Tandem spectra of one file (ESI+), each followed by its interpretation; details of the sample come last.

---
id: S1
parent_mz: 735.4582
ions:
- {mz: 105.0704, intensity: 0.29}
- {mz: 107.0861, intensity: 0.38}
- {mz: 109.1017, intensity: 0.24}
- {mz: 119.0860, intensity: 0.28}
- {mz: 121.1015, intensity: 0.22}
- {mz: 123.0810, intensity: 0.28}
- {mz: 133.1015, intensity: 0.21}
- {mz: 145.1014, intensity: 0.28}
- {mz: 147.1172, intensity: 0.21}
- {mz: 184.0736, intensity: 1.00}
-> Ranked ion formulas (unconfirmed): C43H63N2O8+ 0.12. Fragments with one fitting formula: 147.1172 C11H15+, 145.1014 C11H13+, 133.1015 C10H13+, 123.0810 C8H11O+, 119.0860 C9H11+, 109.1017 C8H13+, 107.0861 C8H11+, 105.0704 C8H9+. Retention time: 15.6 min.

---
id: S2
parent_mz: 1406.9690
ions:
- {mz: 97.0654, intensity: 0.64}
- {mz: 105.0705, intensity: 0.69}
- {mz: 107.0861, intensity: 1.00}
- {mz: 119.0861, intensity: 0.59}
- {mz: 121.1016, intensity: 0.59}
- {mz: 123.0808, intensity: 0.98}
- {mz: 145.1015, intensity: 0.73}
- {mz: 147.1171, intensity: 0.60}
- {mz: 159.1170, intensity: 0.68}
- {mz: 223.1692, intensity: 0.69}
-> C78H136NO20+; most likely C78H132O20 as [M+NH4]+. No structure assigned. Confidence 0.83. Retention time: 15.6 min.
Candidates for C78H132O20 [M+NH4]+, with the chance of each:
Swinholide A, COC1CC(C)OC(CCC(C)C(O)C(C)C2OC(=O)C=CC(C)=CCC(O)CC3C=CCC(CC(OC)C(C)C(O)CC(O)C(C)C(C(C)C(O)C(C)CCC4CC(OC)CC(C)O4)OC(=O)C=CC(C)=CCC(O)CC4C=CCC(CC(OC)C(C)C(O)CC(O)C2C)O4)O3)C1: 7%
COC1CC(C)OC(CCC(C)C(O)C(C)C(O)C(C)C2CC(O)C(C)C(OC)CC3CC=CC(CC(O)CC=C(C)C=CC(=O)OC(C(C)CCC4CC(OC)CC(C)O4)C(C)C(O)C(C)C(O)CC(O)C(C)C(OC)CC4CC=CC(CC(O)CC=C(C)C=CC(=O)O2)O4)O3)C1: 4%
something else: 89%
Fragment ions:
223.1692 C14H23O2+
159.1170 C12H15+
147.1171 C11H15+
145.1015 C11H13+
123.0808 C8H11O+
119.0861 C9H11+
107.0861 C8H11+
105.0705 C8H9+
97.0654 C6H9O+

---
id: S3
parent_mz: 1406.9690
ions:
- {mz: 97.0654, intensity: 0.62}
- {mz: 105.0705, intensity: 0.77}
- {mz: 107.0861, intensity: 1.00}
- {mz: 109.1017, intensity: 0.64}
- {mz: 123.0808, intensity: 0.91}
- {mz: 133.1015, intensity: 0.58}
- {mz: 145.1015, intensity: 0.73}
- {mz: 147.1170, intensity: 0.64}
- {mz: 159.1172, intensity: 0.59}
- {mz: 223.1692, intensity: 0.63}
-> C78H136NO20+; most likely C78H132O20 as [M+NH4]+. No structure assigned. Confidence 0.83. Retention time: 15.6 min.
Candidates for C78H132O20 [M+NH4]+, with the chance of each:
Swinholide A, COC1CC(C)OC(CCC(C)C(O)C(C)C2OC(=O)C=CC(C)=CCC(O)CC3C=CCC(CC(OC)C(C)C(O)CC(O)C(C)C(C(C)C(O)C(C)CCC4CC(OC)CC(C)O4)OC(=O)C=CC(C)=CCC(O)CC4C=CCC(CC(OC)C(C)C(O)CC(O)C2C)O4)O3)C1: 7%
COC1CC(C)OC(CCC(C)C(O)C(C)C(O)C(C)C2CC(O)C(C)C(OC)CC3CC=CC(CC(O)CC=C(C)C=CC(=O)OC(C(C)CCC4CC(OC)CC(C)O4)C(C)C(O)C(C)C(O)CC(O)C(C)C(OC)CC4CC=CC(CC(O)CC=C(C)C=CC(=O)O2)O4)O3)C1: 4%
something else: 89%
Fragment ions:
223.1692 C14H23O2+
159.1172 C12H15+
147.1170 C11H15+
145.1015 C11H13+
133.1015 C10H13+
123.0808 C8H11O+
109.1017 C8H13+
107.0861 C8H11+
105.0705 C8H9+
97.0654 C6H9O+

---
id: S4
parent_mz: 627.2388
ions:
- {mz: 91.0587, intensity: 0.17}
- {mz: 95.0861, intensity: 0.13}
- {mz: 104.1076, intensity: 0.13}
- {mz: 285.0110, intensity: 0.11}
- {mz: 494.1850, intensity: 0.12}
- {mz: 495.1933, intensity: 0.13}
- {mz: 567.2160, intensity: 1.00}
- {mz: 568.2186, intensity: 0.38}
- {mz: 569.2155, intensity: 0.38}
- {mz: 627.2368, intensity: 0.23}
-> Fragments with one fitting formula: 104.1076 C5H14NO+, 95.0861 C7H11+. Retention time: 15.6 min.

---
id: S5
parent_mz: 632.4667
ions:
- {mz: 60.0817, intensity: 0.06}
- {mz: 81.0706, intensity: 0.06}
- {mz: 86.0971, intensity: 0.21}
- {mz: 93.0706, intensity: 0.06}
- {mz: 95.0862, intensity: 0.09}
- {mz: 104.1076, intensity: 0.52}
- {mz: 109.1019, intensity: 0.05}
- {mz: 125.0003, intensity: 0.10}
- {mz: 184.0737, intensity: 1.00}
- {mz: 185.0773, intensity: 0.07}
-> Ranked ion formulas (unconfirmed): C41H62NO4+ 0.52. Under C41H62NO4+: fragment formulas: 109.1019 C8H13+, 104.1076 C5H14NO+, 95.0862 C7H11+, 93.0706 C7H9+, 86.0971 C5H12N+, 81.0706 C6H9+, 60.0817 C3H10N+. Retention time: 15.6 min.

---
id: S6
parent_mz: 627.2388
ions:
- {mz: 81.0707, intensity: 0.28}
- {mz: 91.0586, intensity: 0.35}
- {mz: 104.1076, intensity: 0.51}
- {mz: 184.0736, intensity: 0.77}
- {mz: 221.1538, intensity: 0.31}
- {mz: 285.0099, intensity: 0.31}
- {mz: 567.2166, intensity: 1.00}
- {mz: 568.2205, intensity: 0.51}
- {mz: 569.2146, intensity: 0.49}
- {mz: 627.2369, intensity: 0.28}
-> Fragments with one fitting formula: 104.1076 C5H14NO+, 81.0707 C6H9+. Possible markers: 104.1076 (choline). Retention time: 15.6 min.

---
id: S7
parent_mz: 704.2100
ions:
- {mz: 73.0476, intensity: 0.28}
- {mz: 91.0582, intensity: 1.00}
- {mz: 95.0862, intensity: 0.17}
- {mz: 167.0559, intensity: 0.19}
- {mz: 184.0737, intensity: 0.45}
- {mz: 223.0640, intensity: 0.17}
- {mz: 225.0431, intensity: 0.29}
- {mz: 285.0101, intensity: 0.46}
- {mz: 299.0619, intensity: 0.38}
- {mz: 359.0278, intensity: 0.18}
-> Reads as siloxane background ion. Confidence 0.95. Retention time: 15.6 min.

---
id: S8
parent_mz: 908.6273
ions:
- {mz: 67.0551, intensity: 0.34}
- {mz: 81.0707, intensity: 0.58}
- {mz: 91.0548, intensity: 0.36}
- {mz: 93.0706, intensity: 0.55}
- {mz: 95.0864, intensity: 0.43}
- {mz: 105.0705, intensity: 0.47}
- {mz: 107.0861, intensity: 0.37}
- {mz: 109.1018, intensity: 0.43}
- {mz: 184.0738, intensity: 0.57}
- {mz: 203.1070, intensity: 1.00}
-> Fragments with one fitting formula: 109.1018 C8H13+, 107.0861 C8H11+, 105.0705 C8H9+, 95.0864 C7H11+, 93.0706 C7H9+, 91.0548 C7H7+, 81.0707 C6H9+, 67.0551 C5H7+. Possible markers: 91.0548 (benzyl or tropylium). Retention time: 15.6 min.

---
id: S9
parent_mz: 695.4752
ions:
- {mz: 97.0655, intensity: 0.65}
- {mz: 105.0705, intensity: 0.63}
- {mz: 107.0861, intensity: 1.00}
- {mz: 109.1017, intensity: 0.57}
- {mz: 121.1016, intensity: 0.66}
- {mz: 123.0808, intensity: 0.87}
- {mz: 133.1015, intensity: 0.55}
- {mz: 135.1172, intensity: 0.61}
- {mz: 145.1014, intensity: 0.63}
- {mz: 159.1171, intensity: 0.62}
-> Ranked ion formulas (unconfirmed): C38H68N2O7P+ 0.21; C39H67O10+ 0.12. Fragments with one fitting formula: 159.1171 C12H15+, 145.1014 C11H13+, 135.1172 C10H15+, 133.1015 C10H13+, 123.0808 C8H11O+, 109.1017 C8H13+, 107.0861 C8H11+, 105.0705 C8H9+, 97.0655 C6H9O+. Retention time: 15.6 min.

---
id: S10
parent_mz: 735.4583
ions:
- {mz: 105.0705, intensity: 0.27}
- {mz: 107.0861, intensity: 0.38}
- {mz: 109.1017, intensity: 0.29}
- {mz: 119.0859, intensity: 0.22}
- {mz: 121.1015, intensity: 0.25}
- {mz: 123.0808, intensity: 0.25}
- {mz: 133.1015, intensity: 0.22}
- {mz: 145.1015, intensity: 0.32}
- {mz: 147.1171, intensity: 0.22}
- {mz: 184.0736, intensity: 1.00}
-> Ranked ion formulas (unconfirmed): C41H68O9P+ 0.30. Fragments with one fitting formula: 147.1171 C11H15+, 145.1015 C11H13+, 133.1015 C10H13+, 123.0808 C8H11O+, 119.0859 C9H11+, 109.1017 C8H13+, 107.0861 C8H11+, 105.0705 C8H9+. Retention time: 15.6 min.

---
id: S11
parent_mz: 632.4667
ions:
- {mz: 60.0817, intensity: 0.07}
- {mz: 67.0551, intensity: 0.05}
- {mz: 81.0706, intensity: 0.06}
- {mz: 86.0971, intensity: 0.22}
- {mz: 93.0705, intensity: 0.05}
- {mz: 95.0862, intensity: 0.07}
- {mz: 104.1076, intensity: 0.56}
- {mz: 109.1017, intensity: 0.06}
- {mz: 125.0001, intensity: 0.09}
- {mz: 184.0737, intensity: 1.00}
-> Ranked ion formulas (unconfirmed): C41H62NO4+ 0.53. Under C41H62NO4+: peaks explained: 109.1017 C8H13+, 104.1076 C5H14NO+, 95.0862 C7H11+, 93.0705 C7H9+, 86.0971 C5H12N+, 81.0706 C6H9+, 67.0551 C5H7+, 60.0817 C3H10N+. Retention time: 15.6 min.

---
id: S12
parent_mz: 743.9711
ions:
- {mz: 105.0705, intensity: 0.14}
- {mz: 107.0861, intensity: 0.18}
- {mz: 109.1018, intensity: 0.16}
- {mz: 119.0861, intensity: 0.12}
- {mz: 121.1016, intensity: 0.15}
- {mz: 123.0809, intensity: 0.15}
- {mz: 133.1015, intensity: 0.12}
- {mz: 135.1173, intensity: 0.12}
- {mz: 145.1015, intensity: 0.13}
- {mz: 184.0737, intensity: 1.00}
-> Fragments with one fitting formula: 145.1015 C11H13+, 135.1173 C10H15+, 133.1015 C10H13+, 123.0809 C8H11O+, 119.0861 C9H11+, 109.1018 C8H13+, 107.0861 C8H11+, 105.0705 C8H9+. Retention time: 15.6 min.

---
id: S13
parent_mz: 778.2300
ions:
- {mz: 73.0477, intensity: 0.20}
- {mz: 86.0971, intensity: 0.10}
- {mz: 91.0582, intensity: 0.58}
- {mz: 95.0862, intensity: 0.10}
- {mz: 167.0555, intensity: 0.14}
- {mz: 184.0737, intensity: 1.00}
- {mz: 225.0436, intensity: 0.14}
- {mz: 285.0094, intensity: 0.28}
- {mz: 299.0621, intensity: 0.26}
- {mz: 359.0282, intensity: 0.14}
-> Reads as siloxane background ion. Confidence 0.95. Retention time: 15.6 min.

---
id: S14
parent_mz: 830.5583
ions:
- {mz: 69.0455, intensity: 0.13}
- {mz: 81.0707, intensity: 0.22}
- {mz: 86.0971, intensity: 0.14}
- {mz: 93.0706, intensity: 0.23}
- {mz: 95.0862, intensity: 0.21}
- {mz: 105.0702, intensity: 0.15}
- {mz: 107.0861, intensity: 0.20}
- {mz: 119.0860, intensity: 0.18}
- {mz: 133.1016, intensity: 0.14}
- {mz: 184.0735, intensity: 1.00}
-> Fragments with one fitting formula: 133.1016 C10H13+, 119.0860 C9H11+, 107.0861 C8H11+, 105.0702 C8H9+, 95.0862 C7H11+, 93.0706 C7H9+, 86.0971 C5H12N+, 81.0707 C6H9+, 69.0455 C3H5N2+. Retention time: 15.6 min.

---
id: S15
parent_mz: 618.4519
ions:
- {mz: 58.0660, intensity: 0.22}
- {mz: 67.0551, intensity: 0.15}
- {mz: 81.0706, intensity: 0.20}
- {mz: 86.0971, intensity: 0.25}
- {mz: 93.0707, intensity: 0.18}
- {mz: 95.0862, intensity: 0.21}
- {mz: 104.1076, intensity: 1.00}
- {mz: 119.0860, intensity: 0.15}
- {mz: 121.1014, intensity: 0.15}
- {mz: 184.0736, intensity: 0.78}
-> Ranked ion formulas (unconfirmed): C40H60NO4+ 0.65. Under C40H60NO4+: fragment formulas: 119.0860 C9H11+, 104.1076 C5H14NO+, 95.0862 C7H11+, 93.0707 C7H9+, 86.0971 C5H12N+, 81.0706 C6H9+, 67.0551 C5H7+, 58.0660 C3H8N+. Retention time: 15.6 min.

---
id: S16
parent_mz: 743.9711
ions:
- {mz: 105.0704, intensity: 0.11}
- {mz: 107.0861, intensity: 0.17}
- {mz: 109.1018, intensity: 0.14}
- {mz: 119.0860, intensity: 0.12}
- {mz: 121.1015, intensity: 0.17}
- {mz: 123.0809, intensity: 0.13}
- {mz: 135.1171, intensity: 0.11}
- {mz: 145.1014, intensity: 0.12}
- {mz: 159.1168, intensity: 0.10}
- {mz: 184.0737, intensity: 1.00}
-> Fragments with one fitting formula: 159.1168 C12H15+, 145.1014 C11H13+, 135.1171 C10H15+, 123.0809 C8H11O+, 119.0860 C9H11+, 109.1018 C8H13+, 107.0861 C8H11+, 105.0704 C8H9+. Retention time: 15.6 min.

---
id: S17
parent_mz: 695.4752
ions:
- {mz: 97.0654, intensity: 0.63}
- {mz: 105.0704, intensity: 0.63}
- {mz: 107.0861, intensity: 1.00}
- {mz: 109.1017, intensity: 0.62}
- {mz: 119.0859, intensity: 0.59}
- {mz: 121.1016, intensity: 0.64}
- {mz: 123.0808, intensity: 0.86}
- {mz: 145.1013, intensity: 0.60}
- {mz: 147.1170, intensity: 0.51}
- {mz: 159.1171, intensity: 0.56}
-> Ranked ion formulas (unconfirmed): C39H67O10+ 0.18. Fragments with one fitting formula: 159.1171 C12H15+, 147.1170 C11H15+, 145.1013 C11H13+, 123.0808 C8H11O+, 119.0859 C9H11+, 109.1017 C8H13+, 107.0861 C8H11+, 105.0704 C8H9+, 97.0654 C6H9O+. Retention time: 15.6 min.

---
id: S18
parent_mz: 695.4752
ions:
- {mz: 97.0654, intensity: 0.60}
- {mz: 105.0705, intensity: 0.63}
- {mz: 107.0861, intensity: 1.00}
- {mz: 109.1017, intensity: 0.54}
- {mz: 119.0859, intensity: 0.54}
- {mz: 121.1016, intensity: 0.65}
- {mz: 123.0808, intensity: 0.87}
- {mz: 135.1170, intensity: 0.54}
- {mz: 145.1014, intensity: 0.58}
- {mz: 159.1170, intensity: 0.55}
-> Ranked ion formulas (unconfirmed): C39H67O10+ 0.14. Fragments with one fitting formula: 159.1170 C12H15+, 145.1014 C11H13+, 135.1170 C10H15+, 123.0808 C8H11O+, 119.0859 C9H11+, 109.1017 C8H13+, 107.0861 C8H11+, 105.0705 C8H9+, 97.0654 C6H9O+. Retention time: 15.7 min.

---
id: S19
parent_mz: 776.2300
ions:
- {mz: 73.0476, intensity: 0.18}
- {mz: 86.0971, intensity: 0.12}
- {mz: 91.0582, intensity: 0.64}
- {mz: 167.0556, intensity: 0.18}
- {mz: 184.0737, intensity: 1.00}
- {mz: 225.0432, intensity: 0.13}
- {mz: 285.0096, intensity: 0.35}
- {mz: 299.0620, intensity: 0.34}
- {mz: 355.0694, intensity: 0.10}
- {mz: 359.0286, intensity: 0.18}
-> Reads as siloxane background ion. Confidence 0.95. Retention time: 15.7 min.

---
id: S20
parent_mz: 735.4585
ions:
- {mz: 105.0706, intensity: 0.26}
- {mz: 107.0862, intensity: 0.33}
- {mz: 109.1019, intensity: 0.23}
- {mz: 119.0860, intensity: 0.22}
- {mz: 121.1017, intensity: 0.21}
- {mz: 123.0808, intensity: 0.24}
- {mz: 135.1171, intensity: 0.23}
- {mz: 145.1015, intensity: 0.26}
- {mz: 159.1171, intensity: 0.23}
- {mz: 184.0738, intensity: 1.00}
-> Ranked ion formulas (unconfirmed): C41H68O9P+ 0.31. Fragments with one fitting formula: 159.1171 C12H15+, 145.1015 C11H13+, 135.1171 C10H15+, 123.0808 C8H11O+, 119.0860 C9H11+, 109.1019 C8H13+, 107.0862 C8H11+, 105.0706 C8H9+. Retention time: 15.7 min.

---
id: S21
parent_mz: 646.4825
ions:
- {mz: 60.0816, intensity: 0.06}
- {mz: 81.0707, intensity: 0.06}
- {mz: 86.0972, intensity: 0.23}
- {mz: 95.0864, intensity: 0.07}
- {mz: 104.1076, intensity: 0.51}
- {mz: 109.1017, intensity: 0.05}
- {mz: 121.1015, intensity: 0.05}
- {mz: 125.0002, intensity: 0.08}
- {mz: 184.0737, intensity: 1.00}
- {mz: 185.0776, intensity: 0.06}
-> Ranked ion formulas (unconfirmed): C42H64NO4+ 0.49; C35H69NO7P+ 0.21. Fragments with one fitting formula: 104.1076 C5H14NO+, 95.0864 C7H11+, 86.0972 C5H12N+, 81.0707 C6H9+, 60.0816 C3H10N+. Possible markers: 104.1076 (choline). Retention time: 15.7 min.

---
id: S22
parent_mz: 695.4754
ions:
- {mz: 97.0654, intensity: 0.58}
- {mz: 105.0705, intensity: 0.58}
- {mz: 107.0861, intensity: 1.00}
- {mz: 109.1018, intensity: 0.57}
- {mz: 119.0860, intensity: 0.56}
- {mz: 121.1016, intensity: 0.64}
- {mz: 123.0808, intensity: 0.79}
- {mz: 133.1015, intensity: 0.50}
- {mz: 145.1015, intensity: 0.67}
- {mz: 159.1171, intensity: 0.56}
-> Ranked ion formulas (unconfirmed): C38H68N2O7P+ 0.22; C39H67O10+ 0.11. Fragments with one fitting formula: 159.1171 C12H15+, 145.1015 C11H13+, 133.1015 C10H13+, 123.0808 C8H11O+, 119.0860 C9H11+, 109.1018 C8H13+, 107.0861 C8H11+, 105.0705 C8H9+, 97.0654 C6H9O+. Retention time: 15.7 min.

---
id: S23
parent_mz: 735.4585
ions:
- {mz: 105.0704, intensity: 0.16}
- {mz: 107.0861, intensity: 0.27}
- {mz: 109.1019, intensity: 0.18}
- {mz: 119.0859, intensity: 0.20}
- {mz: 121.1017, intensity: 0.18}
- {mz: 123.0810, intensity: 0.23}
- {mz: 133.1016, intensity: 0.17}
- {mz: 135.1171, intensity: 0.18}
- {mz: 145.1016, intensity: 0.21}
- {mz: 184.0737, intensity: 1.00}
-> Ranked ion formulas (unconfirmed): C41H68O9P+ 0.31. Fragments with one fitting formula: 145.1016 C11H13+, 135.1171 C10H15+, 133.1016 C10H13+, 123.0810 C8H11O+, 119.0859 C9H11+, 109.1019 C8H13+, 107.0861 C8H11+, 105.0704 C8H9+. Retention time: 15.7 min.

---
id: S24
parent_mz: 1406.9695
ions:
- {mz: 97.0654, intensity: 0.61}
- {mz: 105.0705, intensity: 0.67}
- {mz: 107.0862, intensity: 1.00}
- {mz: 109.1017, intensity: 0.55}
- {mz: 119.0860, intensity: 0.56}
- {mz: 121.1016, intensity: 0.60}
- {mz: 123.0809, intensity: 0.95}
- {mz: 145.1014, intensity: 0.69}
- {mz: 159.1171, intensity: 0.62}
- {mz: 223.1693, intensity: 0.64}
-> C78H136NO20+; most likely C78H132O20 as [M+NH4]+. No structure assigned. Confidence 0.83. Retention time: 15.7 min.
Candidates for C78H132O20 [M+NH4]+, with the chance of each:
Swinholide A, COC1CC(C)OC(CCC(C)C(O)C(C)C2OC(=O)C=CC(C)=CCC(O)CC3C=CCC(CC(OC)C(C)C(O)CC(O)C(C)C(C(C)C(O)C(C)CCC4CC(OC)CC(C)O4)OC(=O)C=CC(C)=CCC(O)CC4C=CCC(CC(OC)C(C)C(O)CC(O)C2C)O4)O3)C1: 7%
COC1CC(C)OC(CCC(C)C(O)C(C)C(O)C(C)C2CC(O)C(C)C(OC)CC3CC=CC(CC(O)CC=C(C)C=CC(=O)OC(C(C)CCC4CC(OC)CC(C)O4)C(C)C(O)C(C)C(O)CC(O)C(C)C(OC)CC4CC=CC(CC(O)CC=C(C)C=CC(=O)O2)O4)O3)C1: 4%
something else: 89%
Fragment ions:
223.1693 C14H23O2+
159.1171 C12H15+
145.1014 C11H13+
123.0809 C8H11O+
119.0860 C9H11+
109.1017 C8H13+
107.0862 C8H11+
105.0705 C8H9+
97.0654 C6H9O+

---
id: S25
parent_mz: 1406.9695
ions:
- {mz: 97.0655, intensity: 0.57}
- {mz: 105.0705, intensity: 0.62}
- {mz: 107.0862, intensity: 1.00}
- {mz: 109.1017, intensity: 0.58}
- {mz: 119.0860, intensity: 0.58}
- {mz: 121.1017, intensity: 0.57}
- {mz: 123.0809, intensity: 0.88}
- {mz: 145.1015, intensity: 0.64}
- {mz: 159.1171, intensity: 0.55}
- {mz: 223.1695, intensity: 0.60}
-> C78H136NO20+; most likely C78H132O20 as [M+NH4]+. No structure assigned. Confidence 0.83. Retention time: 15.7 min.
Candidates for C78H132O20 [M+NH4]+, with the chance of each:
Swinholide A, COC1CC(C)OC(CCC(C)C(O)C(C)C2OC(=O)C=CC(C)=CCC(O)CC3C=CCC(CC(OC)C(C)C(O)CC(O)C(C)C(C(C)C(O)C(C)CCC4CC(OC)CC(C)O4)OC(=O)C=CC(C)=CCC(O)CC4C=CCC(CC(OC)C(C)C(O)CC(O)C2C)O4)O3)C1: 7%
COC1CC(C)OC(CCC(C)C(O)C(C)C(O)C(C)C2CC(O)C(C)C(OC)CC3CC=CC(CC(O)CC=C(C)C=CC(=O)OC(C(C)CCC4CC(OC)CC(C)O4)C(C)C(O)C(C)C(O)CC(O)C(C)C(OC)CC4CC=CC(CC(O)CC=C(C)C=CC(=O)O2)O4)O3)C1: 4%
something else: 89%
Fragment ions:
223.1695 C14H23O2+
159.1171 C12H15+
145.1015 C11H13+
123.0809 C8H11O+
119.0860 C9H11+
109.1017 C8H13+
107.0862 C8H11+
105.0705 C8H9+
97.0655 C6H9O+

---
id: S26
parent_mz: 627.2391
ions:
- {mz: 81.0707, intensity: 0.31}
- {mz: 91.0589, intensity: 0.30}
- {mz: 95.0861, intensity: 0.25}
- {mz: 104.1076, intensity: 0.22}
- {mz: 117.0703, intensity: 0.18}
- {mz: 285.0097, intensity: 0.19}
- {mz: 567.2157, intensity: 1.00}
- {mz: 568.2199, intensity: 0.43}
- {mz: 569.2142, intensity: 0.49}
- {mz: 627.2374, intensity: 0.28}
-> Fragments with one fitting formula: 117.0703 C9H9+, 104.1076 C5H14NO+, 95.0861 C7H11+, 81.0707 C6H9+. Possible markers: 104.1076 (choline). Retention time: 15.7 min.

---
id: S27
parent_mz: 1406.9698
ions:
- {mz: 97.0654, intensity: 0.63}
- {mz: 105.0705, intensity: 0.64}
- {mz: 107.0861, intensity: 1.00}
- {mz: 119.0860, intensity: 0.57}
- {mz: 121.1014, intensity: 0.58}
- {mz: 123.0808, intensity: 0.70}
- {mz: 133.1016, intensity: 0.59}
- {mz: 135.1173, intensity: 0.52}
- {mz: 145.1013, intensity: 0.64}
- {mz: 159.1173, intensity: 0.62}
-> C78H136NO20+; most likely C78H132O20 as [M+NH4]+. No structure assigned. Confidence 0.83. Retention time: 15.7 min.
Candidates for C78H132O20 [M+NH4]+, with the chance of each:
Swinholide A, COC1CC(C)OC(CCC(C)C(O)C(C)C2OC(=O)C=CC(C)=CCC(O)CC3C=CCC(CC(OC)C(C)C(O)CC(O)C(C)C(C(C)C(O)C(C)CCC4CC(OC)CC(C)O4)OC(=O)C=CC(C)=CCC(O)CC4C=CCC(CC(OC)C(C)C(O)CC(O)C2C)O4)O3)C1: 7%
COC1CC(C)OC(CCC(C)C(O)C(C)C(O)C(C)C2CC(O)C(C)C(OC)CC3CC=CC(CC(O)CC=C(C)C=CC(=O)OC(C(C)CCC4CC(OC)CC(C)O4)C(C)C(O)C(C)C(O)CC(O)C(C)C(OC)CC4CC=CC(CC(O)CC=C(C)C=CC(=O)O2)O4)O3)C1: 4%
something else: 89%
Fragment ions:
159.1173 C12H15+
145.1013 C11H13+
135.1173 C10H15+
133.1016 C10H13+
123.0808 C8H11O+
119.0860 C9H11+
107.0861 C8H11+
105.0705 C8H9+
97.0654 C6H9O+

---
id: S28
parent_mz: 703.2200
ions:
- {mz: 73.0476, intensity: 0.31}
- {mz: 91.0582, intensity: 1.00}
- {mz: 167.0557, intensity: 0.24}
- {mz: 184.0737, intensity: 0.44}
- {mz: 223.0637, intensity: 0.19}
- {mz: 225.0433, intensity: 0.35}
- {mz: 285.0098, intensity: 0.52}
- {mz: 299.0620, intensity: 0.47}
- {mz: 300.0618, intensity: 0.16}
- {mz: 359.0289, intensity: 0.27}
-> Reads as siloxane background ion. Confidence 0.95. Retention time: 15.7 min.

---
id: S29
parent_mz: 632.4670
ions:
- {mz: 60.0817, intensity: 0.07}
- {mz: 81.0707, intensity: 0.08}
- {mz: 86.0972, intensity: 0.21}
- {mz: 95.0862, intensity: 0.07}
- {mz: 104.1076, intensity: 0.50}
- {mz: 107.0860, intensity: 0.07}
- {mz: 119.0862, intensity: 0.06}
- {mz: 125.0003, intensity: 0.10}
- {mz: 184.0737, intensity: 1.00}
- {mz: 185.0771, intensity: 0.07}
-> Ranked ion formulas (unconfirmed): C41H62NO4+ 0.54. Under C41H62NO4+: fragment formulas: 119.0862 C9H11+, 107.0860 C8H11+, 104.1076 C5H14NO+, 95.0862 C7H11+, 86.0972 C5H12N+, 81.0707 C6H9+, 60.0817 C3H10N+. Retention time: 15.7 min.

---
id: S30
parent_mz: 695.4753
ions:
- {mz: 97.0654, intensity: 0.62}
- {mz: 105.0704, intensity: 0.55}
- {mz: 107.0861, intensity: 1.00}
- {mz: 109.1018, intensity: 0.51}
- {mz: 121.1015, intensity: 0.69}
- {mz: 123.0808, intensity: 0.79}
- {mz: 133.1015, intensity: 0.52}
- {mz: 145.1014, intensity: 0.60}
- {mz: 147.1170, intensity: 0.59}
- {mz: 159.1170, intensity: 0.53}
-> Ranked ion formulas (unconfirmed): C38H68N2O7P+ 0.20; C39H67O10+ 0.12. Fragments with one fitting formula: 159.1170 C12H15+, 147.1170 C11H15+, 145.1014 C11H13+, 133.1015 C10H13+, 123.0808 C8H11O+, 109.1018 C8H13+, 107.0861 C8H11+, 105.0704 C8H9+, 97.0654 C6H9O+. Retention time: 15.7 min.

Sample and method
Source: Theonella swinhoei
MS platform: Q Exactive
Preparation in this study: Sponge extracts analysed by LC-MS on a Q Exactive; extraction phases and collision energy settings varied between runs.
Sample: extract: 3-phase extraction
Project: Theonella swinhoei (white chemotype)
MassIVE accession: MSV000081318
